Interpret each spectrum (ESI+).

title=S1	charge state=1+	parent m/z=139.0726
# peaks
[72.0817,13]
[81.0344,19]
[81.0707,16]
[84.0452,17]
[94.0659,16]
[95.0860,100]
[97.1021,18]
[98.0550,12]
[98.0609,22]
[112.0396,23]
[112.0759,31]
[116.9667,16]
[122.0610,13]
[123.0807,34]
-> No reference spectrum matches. Formula: undetermined. Retention 181 s.

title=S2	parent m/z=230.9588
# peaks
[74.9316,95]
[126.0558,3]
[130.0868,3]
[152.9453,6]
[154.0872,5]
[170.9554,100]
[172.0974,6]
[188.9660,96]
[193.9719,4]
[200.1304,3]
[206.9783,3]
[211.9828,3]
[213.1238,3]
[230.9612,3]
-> Likely inorganic or metal-containing ion. Estimated probability 0.80. Retention 182 s.

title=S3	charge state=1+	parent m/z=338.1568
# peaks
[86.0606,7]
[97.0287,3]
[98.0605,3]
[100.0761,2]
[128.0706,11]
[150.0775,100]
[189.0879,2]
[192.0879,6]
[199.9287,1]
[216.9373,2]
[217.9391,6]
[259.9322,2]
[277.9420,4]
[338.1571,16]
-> C13H20N7O4+; most likely C13H19N7O4 as [M+H]+. No structure assigned. Class: Purine nucleosides. Estimated probability 0.82. Retention 184 s.
Assigned peaks: m/z 86.0606 C4H8NO+; m/z 128.0706 C6H10NO2+; m/z 150.0775 C6H8N5+ loss of C7H12N2O4; m/z 192.0879 C8H10N5O+ loss of C5H10N2O3; m/z 338.1571 precursor

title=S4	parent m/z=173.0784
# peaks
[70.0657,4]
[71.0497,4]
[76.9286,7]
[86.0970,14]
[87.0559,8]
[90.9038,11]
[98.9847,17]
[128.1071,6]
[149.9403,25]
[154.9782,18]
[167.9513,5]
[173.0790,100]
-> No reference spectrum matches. Formula: undetermined. Fragments with one fitting formula: 70.0657 C4H8N+. Possible markers: 70.0657 (proline immonium). Retention 191 s.

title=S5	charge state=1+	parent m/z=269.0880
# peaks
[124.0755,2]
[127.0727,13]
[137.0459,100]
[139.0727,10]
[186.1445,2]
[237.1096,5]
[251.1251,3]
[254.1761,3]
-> [M+H]+ of C10H12N4O5; a weak lead is Inosine, O=c1nc[nH]c2c1ncn2C1OC(CO)C(O)C1O or something close to it. Estimated probability 0.55. Retention 191 s.
Ranked candidates for C10H12N4O5 [M+H]+: Inosine, O=c1nc[nH]c2c1ncn2C1OC(CO)C(O)C1O (48%); Allopurinol riboside, OCC1OC(n2ncc3c(O)ncnc32)C(O)C1O (19%); something else (33%)
Assigned peaks: m/z 137.0459 C5H5N4O+ loss of C5H8O4

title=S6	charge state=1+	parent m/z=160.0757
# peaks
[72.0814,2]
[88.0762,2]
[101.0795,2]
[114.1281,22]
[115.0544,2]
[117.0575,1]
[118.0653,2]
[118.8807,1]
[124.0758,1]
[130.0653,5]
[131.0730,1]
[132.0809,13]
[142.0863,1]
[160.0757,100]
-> C10H10NO+; most likely C10H9NO as [M+H]+. No structure assigned. Retention 193 s.

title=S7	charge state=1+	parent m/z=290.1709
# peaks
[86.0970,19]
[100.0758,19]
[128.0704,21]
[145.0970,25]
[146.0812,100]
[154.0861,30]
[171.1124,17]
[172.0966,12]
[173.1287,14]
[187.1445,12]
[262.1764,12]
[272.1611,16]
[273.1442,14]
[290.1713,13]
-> C12H24N3O5+; most likely C12H23N3O5 as [M+H]+. No structure assigned. Class: Carboxylic acids and derivatives. Estimated probability 0.74. Retention 193 s.
Assigned peaks: m/z 86.0970 C5H12N+; m/z 100.0758 C5H10NO+ loss of C7H14N2O4; m/z 128.0704 C6H10NO2+ loss of C6H14N2O3; m/z 145.0970 C6H13N2O2+ loss of C6H11NO3; m/z 146.0812 C6H12NO3+ loss of C6H12N2O2; m/z 154.0861 C8H12NO2+ loss of C4H12N2O3; m/z 171.1124 C8H15N2O2+ loss of C4H9NO3; m/z 172.0966 C8H14NO3+ loss of C4H10N2O2; m/z 173.1287 C8H17N2O2+ loss of C4H7NO3; m/z 187.1445 C9H19N2O2+ loss of C3H5NO3; m/z 262.1764 C11H24N3O4+ loss of CO; m/z 272.1611 C12H22N3O4+ loss of H2O; m/z 290.1713 precursor

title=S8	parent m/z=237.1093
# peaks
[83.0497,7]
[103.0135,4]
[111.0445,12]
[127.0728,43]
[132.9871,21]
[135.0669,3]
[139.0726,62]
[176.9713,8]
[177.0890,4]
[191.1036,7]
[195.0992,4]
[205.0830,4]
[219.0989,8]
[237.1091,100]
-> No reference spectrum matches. Formula: undetermined. Neutral losses: H2O to 219.0989, CH2O2 to 191.1036. Fragments with one fitting formula: 135.0669 C6H7N4+, 111.0445 C6H7O2+, 83.0497 C5H7O+. Retention 194 s.

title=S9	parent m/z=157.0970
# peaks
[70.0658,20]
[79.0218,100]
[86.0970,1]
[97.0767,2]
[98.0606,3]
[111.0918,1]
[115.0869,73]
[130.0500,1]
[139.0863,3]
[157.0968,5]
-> Best ion formula, uncertain: C7H13N2O2+. This spectrum alone may not be enough to confirm it. Some main peaks are unassigned, so the spectrum may be mixed. Retention 197 s.

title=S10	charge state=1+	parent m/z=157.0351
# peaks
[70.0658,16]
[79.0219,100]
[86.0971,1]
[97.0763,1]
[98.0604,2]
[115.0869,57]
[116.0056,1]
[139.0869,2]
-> Possibly a dimer of the ion at 79.0219. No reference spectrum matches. Formula: undetermined. Retention 197 s.

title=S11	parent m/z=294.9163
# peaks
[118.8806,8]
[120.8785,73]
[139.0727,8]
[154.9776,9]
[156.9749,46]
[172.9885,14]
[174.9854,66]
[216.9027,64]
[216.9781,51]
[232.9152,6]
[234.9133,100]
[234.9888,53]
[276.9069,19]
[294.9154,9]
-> Likely inorganic or metal-containing ion. Estimated probability 0.80. Retention 198 s.

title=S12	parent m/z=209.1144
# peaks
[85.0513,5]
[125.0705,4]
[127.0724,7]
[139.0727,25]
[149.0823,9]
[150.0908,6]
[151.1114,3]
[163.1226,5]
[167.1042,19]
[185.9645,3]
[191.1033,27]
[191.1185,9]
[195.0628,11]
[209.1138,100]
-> Best ion formula, uncertain: C8H13N6O+. Estimated probability 0.53. Retention 199 s.
Assigned peaks: m/z 125.0705 C6H9N2O+ loss of C2H4N4; m/z 149.0823 C7H9N4+ loss of CH4N2O; m/z 150.0908 C7H10N4+•; m/z 167.1042 C6H11N6+ loss of C2H2O; m/z 209.1138 precursor

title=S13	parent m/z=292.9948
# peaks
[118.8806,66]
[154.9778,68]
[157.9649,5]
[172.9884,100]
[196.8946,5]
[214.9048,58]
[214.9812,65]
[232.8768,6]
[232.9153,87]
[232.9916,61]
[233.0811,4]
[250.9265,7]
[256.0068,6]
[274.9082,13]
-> Likely inorganic or metal-containing ion. Estimated probability 0.80. Retention 200 s.

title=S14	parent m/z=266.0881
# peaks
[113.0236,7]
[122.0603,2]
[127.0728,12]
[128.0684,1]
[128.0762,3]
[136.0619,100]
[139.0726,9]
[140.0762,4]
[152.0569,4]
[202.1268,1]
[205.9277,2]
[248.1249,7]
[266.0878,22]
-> C10H12N5O4+; most likely C10H11N5O4 as [M+H]+. No structure assigned. Estimated probability 0.81. Retention 208 s.
Ranked candidates for C10H11N5O4 [M+H]+: 5'-dehydroadenosine, Nc1ncnc2c1ncn2C1OC(C=O)C(O)C1O (24%); Adenosine dialdehyde, Nc1ncnc2c1ncn2C(C=O)OC(C=O)CO (13%); 5-(6-aminopurin-9-yl)-3-hydroxyoxolane-2-carboxylic acid, Nc1ncnc2c1ncn2C1CC(O)C(C(=O)O)O1 (5%); something else (58%)
Assigned peaks: m/z 113.0236 C5H5O3+ loss of C5H7N5O; m/z 136.0619 C5H6N5+ loss of C5H6O4; m/z 266.0878 precursor

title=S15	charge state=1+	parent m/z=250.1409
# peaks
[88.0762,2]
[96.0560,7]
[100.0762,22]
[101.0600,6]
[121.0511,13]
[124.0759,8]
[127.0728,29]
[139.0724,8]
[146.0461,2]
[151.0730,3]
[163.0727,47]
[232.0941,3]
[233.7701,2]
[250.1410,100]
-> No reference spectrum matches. Formula: undetermined. Fragments with one fitting formula: 124.0759 C7H10NO+, 121.0511 C5H5N4+, 101.0600 C5H9O2+, 100.0762 C5H10NO+. Retention 208 s.

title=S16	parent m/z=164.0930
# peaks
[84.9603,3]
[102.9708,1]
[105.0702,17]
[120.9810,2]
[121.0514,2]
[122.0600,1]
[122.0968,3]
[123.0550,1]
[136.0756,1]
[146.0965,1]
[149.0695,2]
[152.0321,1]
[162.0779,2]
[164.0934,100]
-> Best ion formula, uncertain: C7H10N5+. This spectrum alone may not be enough to confirm it. Retention 209 s.

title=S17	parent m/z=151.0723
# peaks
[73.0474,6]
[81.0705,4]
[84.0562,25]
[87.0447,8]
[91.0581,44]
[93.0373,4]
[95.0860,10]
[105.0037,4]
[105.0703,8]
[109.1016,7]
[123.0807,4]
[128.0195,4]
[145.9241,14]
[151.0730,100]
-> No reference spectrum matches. Formula: undetermined. Fragments with one fitting formula: 95.0860 C7H11+, 87.0447 C4H7O2+, 84.0562 C3H6N3+, 81.0705 C6H9+. Retention 210 s.

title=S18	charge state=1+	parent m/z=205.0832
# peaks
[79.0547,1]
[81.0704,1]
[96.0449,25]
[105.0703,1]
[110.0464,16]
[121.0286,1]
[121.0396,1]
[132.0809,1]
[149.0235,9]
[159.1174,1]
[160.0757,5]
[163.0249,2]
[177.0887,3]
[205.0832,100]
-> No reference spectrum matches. Formula: undetermined. Neutral losses: CO to 177.0887. Fragments with one fitting formula: 160.0757 C10H10NO+, 96.0449 C5H6NO+, 81.0704 C6H9+. Retention 215 s.

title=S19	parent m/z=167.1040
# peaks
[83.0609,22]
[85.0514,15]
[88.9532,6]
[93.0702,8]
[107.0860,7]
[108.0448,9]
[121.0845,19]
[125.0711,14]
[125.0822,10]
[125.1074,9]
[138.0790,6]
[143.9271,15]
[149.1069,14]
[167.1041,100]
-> [M+H]+ of C6H10N6; probably Cyromazine, Nc1nc(N)nc(NC2CC2)n1 or a near isomer. Retention 215 s.

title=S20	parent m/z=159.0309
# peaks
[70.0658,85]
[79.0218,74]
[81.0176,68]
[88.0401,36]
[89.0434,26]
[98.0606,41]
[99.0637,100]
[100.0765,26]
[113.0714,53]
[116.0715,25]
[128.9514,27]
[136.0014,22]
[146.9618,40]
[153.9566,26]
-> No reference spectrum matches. Formula: undetermined. Fragments with one fitting formula: 98.0606 C5H8NO+, 70.0658 C4H8N+. Possible markers: 70.0658 (proline immonium). Retention 223 s.

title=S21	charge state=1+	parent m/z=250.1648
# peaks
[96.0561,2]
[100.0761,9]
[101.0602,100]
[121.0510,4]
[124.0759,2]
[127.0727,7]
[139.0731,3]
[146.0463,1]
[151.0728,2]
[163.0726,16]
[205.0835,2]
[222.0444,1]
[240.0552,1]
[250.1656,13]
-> Best ion formula, uncertain: C11H24NO5+. Estimated probability 0.73. Retention 223 s.
Assigned peaks: m/z 100.0761 C5H10NO+ loss of C6H14O4; m/z 101.0602 C5H9O2+ loss of C6H15NO3; m/z 250.1656 precursor

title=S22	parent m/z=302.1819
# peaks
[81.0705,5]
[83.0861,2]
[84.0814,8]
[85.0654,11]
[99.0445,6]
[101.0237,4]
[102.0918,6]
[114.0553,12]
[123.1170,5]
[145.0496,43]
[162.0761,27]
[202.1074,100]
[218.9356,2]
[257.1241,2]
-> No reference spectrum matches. Formula: undetermined. Fragments with one fitting formula: 102.0918 C5H12NO+, 99.0445 C5H7O2+, 85.0654 C5H9O+, 84.0814 C5H10N+. Retention 224 s.

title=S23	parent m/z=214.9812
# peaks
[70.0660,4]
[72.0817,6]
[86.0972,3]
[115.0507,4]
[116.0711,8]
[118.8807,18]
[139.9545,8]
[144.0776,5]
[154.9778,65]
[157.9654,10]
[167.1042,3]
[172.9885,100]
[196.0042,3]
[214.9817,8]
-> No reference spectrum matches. Formula: undetermined. Retention 226 s.

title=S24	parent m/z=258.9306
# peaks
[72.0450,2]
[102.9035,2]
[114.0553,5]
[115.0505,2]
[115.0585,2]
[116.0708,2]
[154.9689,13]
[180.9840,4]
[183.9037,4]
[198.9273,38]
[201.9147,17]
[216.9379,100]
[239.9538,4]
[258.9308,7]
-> Likely inorganic or metal-containing ion. Estimated probability 0.80. Retention 229 s.

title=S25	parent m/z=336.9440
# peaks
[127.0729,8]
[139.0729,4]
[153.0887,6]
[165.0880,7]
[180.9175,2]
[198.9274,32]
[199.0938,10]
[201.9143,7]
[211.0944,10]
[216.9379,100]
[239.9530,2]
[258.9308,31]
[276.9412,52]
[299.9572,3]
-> Likely inorganic or metal-containing ion. Estimated probability 0.80. Retention 232 s.

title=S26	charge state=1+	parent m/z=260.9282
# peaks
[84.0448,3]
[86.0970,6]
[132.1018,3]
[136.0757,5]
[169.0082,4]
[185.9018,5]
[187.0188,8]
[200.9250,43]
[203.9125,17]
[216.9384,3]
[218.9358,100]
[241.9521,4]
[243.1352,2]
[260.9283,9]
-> Likely inorganic or metal-containing ion. Estimated probability 0.80. Retention 233 s.

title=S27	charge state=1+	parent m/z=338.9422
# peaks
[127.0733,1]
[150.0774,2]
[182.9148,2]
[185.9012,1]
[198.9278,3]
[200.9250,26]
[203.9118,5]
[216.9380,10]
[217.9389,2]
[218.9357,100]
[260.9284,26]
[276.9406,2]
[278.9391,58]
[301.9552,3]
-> Likely inorganic or metal-containing ion. Estimated probability 0.80. Retention 234 s.

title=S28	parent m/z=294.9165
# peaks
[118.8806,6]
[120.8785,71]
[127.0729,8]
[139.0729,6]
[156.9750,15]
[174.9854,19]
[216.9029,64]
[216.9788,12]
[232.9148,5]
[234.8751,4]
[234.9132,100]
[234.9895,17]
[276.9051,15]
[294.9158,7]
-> Likely inorganic or metal-containing ion. Estimated probability 0.80. Retention 234 s.

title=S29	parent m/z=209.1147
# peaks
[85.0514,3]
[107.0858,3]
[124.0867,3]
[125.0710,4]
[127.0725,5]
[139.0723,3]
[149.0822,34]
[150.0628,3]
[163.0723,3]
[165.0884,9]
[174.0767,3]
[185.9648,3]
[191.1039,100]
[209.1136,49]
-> Best ion formula, uncertain: C8H13N6O+. Estimated probability 0.67. Retention 235 s.
Assigned peaks: m/z 149.0822 C7H9N4+ loss of CH4N2O; m/z 165.0884 C6H9N6+ loss of C2H4O; m/z 191.1039 C8H11N6+ loss of H2O; m/z 209.1136 precursor

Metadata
The study covers: Fungi, Bacteria, Eukaryota
Study design: Ocean sediments from the Arctic and the Gulf of Maine were profiled by untargeted metabolomics. The runs are single environmental samples with no treatment groups.
Preparation in this study: Sediment extracts analysed by UHPLC coupled to Q Exactive Orbitrap mass spectrometer.
Material: ocean sediment
Method: UHPLC Q Exactive Orbitrap
Data set: Ocean Sediments
